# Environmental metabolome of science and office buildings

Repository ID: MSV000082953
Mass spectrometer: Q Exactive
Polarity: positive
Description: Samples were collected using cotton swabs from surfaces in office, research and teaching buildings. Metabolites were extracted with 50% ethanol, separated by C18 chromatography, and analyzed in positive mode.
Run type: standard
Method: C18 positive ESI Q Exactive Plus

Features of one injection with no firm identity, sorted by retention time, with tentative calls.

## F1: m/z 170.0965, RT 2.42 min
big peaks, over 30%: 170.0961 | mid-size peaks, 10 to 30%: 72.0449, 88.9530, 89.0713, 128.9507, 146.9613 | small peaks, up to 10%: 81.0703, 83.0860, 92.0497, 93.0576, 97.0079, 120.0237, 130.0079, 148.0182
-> Ion formula probably C12H12N+.

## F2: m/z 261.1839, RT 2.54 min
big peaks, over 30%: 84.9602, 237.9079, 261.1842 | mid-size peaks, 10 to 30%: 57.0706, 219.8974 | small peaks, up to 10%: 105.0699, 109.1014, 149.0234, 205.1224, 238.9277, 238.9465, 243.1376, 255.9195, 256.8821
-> Low-mass fragments fit 109.1014 C8H13+, 105.0699 C8H9+, 57.0706 C4H9+.

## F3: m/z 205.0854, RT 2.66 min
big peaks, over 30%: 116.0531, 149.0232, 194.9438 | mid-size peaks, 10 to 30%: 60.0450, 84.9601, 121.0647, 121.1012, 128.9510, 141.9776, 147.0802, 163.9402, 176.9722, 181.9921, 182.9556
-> Ion formula probably C12H13O3+. Possibly formed in the source.
